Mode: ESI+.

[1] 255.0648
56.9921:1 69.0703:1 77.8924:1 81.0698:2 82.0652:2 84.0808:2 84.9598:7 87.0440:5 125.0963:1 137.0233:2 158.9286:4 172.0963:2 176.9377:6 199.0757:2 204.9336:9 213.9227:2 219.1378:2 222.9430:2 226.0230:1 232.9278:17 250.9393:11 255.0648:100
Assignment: Reads as inorganic or metal-containing ion. It comes off at 192 s.

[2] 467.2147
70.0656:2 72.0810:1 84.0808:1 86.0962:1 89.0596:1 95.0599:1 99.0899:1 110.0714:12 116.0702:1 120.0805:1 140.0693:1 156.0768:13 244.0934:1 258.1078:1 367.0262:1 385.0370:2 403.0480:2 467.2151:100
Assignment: Ion formula C24H32N2NaO6+; adduct and structure open. Another ion of the same compound would help confirm this. It comes off at 206 s.

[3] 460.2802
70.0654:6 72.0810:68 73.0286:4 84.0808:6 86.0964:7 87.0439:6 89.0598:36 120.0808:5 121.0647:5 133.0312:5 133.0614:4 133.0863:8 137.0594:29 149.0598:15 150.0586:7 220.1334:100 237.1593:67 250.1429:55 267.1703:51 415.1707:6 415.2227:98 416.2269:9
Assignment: Precursor loses C2H7N to 415.2227. Low-mass fragments fit 133.0863 C6H13O3+, 121.0647 C8H9O+, 89.0598 C4H9O2+, 87.0439 C4H7O2+, 86.0964 C5H12N+, 84.0808 C5H10N+, 72.0810 C4H10N+, 70.0654 C4H8N+. Often a marker: 89.0598 (polyethylene glycol unit); isomers are possible. Candidate ion formulas, none certain: C25H38N3O5+ (89% of fragment height). If right, neutral C25H37N3O5, [M+H]+. It comes off at 209 s.

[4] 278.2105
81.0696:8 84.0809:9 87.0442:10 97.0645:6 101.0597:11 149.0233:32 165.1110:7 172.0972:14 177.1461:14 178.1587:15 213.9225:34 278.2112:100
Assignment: Ion formula C17H28NO2+; adduct and structure open. This scan alone may not settle the call. It comes off at 211 s.

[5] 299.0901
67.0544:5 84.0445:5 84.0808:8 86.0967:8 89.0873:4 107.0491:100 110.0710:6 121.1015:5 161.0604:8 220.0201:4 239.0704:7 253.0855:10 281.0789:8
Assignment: Precursor loses CH2O2 to 253.0855. Likely formula C17H14O5 ([M+H]+, ion C17H15O5+). It comes off at 213 s.
Chance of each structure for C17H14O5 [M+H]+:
  0.50 O=C1C=C(c2ccc(O)cc2O)C(Cc2ccc(O)cc2)O1
  0.04 Eutypoid D, O=C1OCC(Cc2ccc(O)cc2)=C1c1cc(O)cc(O)c1
  0.04 O=C(O)C=C1c2ccc(O)cc2OC1Cc1ccc(O)cc1
  0.42 other

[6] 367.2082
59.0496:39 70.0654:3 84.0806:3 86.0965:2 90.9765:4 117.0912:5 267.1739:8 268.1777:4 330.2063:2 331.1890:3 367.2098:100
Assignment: Likely formula C18H32O6 ([M+Na]+, ion C18H32NaO6+). Another ion of the same compound would help confirm this. It comes off at 229 s.

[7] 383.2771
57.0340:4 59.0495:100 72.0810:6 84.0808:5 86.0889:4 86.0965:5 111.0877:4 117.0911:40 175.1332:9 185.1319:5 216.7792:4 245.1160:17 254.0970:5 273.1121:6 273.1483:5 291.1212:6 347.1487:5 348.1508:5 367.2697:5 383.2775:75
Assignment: Low-mass fragments fit 117.0911 C6H13O2+, 84.0808 C5H10N+, 72.0810 C4H10N+, 59.0495 C3H7O+. Candidate ion formulas, none certain: C22H39O5+ (42% of fragment height). It comes off at 229 s.

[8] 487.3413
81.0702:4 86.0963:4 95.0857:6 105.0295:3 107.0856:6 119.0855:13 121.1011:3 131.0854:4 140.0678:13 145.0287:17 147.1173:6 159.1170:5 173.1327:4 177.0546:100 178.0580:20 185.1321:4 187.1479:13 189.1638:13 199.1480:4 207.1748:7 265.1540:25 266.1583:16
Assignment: Ion formula probably C30H47O5+. It comes off at 230 s.

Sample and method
Source: Mus musculus
MS platform: Q Exactive
Preparation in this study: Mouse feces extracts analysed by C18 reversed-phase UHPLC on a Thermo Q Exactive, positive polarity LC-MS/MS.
Medium: normal chow diet
Genotype: Fpr1 knockout
Material: feces
Study: SEED - Fpr1
